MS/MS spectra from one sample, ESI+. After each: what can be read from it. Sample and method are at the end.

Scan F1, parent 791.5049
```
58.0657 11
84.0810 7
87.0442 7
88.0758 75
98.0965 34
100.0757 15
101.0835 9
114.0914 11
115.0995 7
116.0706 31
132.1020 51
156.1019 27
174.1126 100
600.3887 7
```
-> Small ions: 174.1126 C8H16NO3+, 132.1020 C6H14NO2+, 88.0758 C4H10NO+. No formula scored well. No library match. Retention time: 4.2 min.

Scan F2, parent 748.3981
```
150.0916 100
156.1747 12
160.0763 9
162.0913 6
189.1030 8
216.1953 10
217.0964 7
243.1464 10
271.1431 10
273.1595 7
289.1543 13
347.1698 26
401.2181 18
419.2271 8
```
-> Small ions: 156.1747 C10H22N+, 150.0916 C9H12NO+. No formula scored well. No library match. Retention time: 4.2 min.

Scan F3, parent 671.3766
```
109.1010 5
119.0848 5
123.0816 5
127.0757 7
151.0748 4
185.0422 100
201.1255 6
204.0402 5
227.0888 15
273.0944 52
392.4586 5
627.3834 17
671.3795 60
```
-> Tentative composition C36H56NaO10+. Retention time: 4.4 min.

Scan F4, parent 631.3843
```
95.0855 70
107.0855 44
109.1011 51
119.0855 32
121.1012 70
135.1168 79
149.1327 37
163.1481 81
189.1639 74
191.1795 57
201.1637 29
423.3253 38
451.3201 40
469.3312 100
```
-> Losses from the precursor: C6H10O5 to 469.3312, C6H12O6 to 451.3201. Peaks explained: 469.3312 C30H45O4+, 163.1481 C12H19+. Tentative composition C36H55O9+. Retention time: 4.5 min.

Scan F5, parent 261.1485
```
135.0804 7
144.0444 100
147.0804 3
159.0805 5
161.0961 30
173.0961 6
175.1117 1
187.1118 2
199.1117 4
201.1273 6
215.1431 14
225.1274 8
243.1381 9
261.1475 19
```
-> Losses from the precursor: CH2O2 to 215.1431. Assigned ions: 243.1381 C16H19O2+, 225.1274 C16H17O+, 215.1431 C15H19O+, 161.0961 C11H13O+. The ion is C16H21O3+. Some main peaks are unassigned, so the spectrum may be mixed. Retention time: 4.5 min.

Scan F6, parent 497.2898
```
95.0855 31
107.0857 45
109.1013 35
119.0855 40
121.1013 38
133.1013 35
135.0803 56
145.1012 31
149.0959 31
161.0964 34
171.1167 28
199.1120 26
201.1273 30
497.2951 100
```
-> Formula candidates: C30H41O6+ (100% of fragment height). If C30H41O6+: fragments: 135.0803 C9H11O+, 119.0855 C9H11+, 109.1013 C8H13+, 107.0857 C8H11+. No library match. Retention time: 4.6 min.

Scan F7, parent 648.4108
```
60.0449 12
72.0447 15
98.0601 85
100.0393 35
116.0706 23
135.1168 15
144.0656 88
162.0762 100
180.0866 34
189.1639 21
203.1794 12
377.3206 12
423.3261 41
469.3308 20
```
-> Fragments: 162.0762 C6H12NO4+, 144.0656 C6H10NO3+, 98.0601 C5H8NO+. Tentative composition C36H58NO9+. Retention time: 4.6 min.

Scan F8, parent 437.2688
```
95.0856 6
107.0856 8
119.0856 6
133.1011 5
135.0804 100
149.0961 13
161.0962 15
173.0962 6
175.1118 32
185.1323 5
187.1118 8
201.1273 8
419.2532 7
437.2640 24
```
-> Assigned ions: 175.1118 C12H15O+, 161.0962 C11H13O+, 135.0804 C9H11O+. Tentative composition C28H37O4+. Retention time: 4.8 min.
Candidates for C28H36O4 [M+H]+, with the chance of each: Azadirone, CC(=O)OC1CC2C(C)(C)C(=O)C=CC2(C)C2CCC3(C)C(=CCC3c3ccoc3)C12C, p=0.35 | CCOC1C2OCC3(C)C=CC(=O)C(C)(C23)C2CCC3(C)C(=CCC3c3ccoc3)C12C, p=0.06 | Paraminabeolide A, CC1=C(C)C(=O)OC(C(C)C2CCC3C4CCC5=CC(=O)C=CC5(C)C4CCC23C=O)C1, p=0.05 | not listed, p=0.54

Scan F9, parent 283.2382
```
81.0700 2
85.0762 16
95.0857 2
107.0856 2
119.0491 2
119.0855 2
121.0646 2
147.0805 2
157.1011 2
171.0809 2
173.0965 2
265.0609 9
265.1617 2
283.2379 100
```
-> Small ions: 95.0857 C7H11+, 85.0762 C4H9N2+, 81.0700 C6H9+. No formula scored well. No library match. Retention time: 4.8 min.

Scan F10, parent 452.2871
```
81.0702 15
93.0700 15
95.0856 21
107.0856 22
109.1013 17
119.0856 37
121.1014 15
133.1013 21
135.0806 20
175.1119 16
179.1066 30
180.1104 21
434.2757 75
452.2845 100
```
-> Losses from the precursor: H2O to 434.2757. Small ions: 119.0856 C9H11+, 107.0856 C8H11+, 95.0856 C7H11+. No formula scored well. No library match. Retention time: 4.8 min.

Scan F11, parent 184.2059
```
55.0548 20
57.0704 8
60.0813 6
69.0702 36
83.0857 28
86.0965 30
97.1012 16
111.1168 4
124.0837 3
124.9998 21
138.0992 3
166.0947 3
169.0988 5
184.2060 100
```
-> C12H26N+; most likely C12H25N as [M+H]+. No structure assigned. Retention time: 5.0 min.

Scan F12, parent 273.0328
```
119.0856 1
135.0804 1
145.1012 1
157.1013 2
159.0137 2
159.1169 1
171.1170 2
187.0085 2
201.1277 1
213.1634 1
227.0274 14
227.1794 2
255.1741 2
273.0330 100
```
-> Losses from the precursor: CH2O2 to 227.0274. Tentative composition C13H9N2O3S+. Retention time: 5.0 min.

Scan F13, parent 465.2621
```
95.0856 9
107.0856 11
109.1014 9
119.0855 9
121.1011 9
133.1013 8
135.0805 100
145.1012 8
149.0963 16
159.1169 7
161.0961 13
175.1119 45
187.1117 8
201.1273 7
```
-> Formula candidates: C22H42O8P+ (100% of fragment height); C29H37O5+ (100% of fragment height). Top candidate: [M+H]+ of C22H41O8P. If C22H42O8P+: peaks explained: 175.1119 C12H15O+, 161.0961 C11H13O+, 149.0963 C10H13O+, 135.0805 C9H11O+, 109.1014 C8H13+, 107.0856 C8H11+. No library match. Retention time: 5.0 min.

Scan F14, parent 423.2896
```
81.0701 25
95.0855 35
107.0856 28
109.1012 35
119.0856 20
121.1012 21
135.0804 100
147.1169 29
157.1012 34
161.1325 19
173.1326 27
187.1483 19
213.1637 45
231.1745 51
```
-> The ion is C28H39O3+. This scan alone may not settle the call. Retention time: 5.1 min.

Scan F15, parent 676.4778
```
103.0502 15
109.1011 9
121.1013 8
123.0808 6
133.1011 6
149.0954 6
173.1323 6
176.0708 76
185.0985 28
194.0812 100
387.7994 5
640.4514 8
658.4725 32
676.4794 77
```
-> Small ions: 123.0808 C8H11O+, 109.1011 C8H13+, 103.0502 C3H7N2O2+. No formula scored well. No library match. Retention time: 5.1 min.

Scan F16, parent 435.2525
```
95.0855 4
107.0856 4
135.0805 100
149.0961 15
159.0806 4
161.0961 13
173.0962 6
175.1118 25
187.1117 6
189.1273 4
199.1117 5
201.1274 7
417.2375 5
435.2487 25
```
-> Assigned ions: 175.1118 C12H15O+, 149.0961 C10H13O+, 135.0805 C9H11O+. Tentative composition C28H35O4+. Retention time: 5.2 min.

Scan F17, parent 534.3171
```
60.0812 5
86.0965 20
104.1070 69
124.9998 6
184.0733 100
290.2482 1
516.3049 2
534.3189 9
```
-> Fragments: 184.0733 C5H15NO4P+, 104.1070 C5H14NO+. Likely the lipid PC 18:2 (C26H48NO8P, [M+H]+). Retention time: 5.2 min.

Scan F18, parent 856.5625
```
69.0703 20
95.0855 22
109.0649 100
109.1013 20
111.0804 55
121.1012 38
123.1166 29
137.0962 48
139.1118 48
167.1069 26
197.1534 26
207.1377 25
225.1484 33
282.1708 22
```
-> Small ions: 137.0962 C9H13O+, 111.0804 C7H11O+, 109.0649 C7H9O+. No formula scored well. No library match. Retention time: 5.2 min.

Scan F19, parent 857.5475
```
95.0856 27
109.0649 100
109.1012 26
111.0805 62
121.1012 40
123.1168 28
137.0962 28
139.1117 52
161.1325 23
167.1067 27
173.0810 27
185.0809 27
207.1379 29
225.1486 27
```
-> Small ions: 139.1117 C9H15O+, 111.0805 C7H11O+, 109.0649 C7H9O+. No formula scored well. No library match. Retention time: 5.3 min.

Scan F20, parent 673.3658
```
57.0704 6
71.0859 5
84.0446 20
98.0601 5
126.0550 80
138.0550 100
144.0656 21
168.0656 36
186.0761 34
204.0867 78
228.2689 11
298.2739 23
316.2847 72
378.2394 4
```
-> Small ions: 168.0656 C8H10NO3+, 138.0550 C7H8NO2+, 126.0550 C6H8NO2+. No formula scored well. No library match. Retention time: 5.3 min.

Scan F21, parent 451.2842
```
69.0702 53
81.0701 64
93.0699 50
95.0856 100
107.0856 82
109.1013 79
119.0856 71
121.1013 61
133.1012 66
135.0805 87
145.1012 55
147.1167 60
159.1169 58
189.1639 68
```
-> Assigned ions: 135.0805 C9H11O+, 107.0856 C8H11+, 95.0856 C7H11+. Tentative composition C29H39O4+. Retention time: 5.5 min.

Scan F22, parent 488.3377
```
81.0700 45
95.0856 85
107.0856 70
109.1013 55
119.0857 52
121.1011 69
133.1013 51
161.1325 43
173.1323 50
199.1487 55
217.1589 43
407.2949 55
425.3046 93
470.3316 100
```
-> Assigned ions: 425.3046 C28H41O3+, 407.2949 C28H39O2+, 107.0856 C8H11+, 95.0856 C7H11+. Tentative composition C29H46NO5+. Retention time: 5.5 min.

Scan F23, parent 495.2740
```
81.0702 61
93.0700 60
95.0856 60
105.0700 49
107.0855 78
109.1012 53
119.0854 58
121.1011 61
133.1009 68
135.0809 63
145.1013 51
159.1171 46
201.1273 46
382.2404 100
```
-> Main product ions: 135.0809 C9H11O+, 107.0855 C8H11+. Tentative composition C30H39O6+. Retention time: 5.5 min.

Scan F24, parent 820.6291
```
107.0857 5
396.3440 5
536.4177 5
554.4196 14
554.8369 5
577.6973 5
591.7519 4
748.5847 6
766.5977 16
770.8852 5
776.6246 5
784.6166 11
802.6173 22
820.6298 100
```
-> Losses from the precursor: H2O to 802.6173, 3 H2O to 766.5977. Small ions: 107.0857 C8H11+. No formula scored well. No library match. Retention time: 5.6 min.

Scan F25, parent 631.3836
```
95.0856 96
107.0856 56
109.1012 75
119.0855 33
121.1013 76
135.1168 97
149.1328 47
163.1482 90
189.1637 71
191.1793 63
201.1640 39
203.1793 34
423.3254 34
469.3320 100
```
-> Losses from the precursor: C6H10O5 to 469.3320. Main product ions: 469.3320 C30H45O4+, 163.1482 C12H19+, 95.0856 C7H11+. Tentative composition C36H55O9+. Retention time: 5.6 min.

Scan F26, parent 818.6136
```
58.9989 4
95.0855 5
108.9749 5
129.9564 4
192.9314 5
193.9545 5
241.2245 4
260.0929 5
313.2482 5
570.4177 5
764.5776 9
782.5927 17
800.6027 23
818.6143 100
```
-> Losses from the precursor: H2O to 800.6027, 2 H2O to 782.5927. Small ions: 95.0855 C7H11+. No formula scored well. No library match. Retention time: 5.7 min.

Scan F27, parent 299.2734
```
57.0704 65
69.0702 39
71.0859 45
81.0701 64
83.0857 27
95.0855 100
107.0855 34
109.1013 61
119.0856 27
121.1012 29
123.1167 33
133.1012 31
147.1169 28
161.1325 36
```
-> The ion is C22H35+. This scan alone may not settle the call. Retention time: 5.9 min.

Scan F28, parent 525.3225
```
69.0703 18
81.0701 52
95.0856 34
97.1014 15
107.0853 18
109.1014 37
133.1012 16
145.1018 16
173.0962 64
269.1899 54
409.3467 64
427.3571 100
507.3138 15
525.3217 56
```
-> Small ions: 109.1014 C8H13+, 95.0856 C7H11+, 81.0701 C6H9+. No formula scored well. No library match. Retention time: 5.9 min.

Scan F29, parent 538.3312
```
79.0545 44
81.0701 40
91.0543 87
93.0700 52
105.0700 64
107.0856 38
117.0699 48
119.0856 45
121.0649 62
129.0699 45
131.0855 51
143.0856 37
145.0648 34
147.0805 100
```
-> Tentative composition C29H49NO6P+. This ion alone may not settle the call. Retention time: 5.9 min.

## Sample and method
Source given for the study: environmental samples
MS platform: Q Exactive
Preparation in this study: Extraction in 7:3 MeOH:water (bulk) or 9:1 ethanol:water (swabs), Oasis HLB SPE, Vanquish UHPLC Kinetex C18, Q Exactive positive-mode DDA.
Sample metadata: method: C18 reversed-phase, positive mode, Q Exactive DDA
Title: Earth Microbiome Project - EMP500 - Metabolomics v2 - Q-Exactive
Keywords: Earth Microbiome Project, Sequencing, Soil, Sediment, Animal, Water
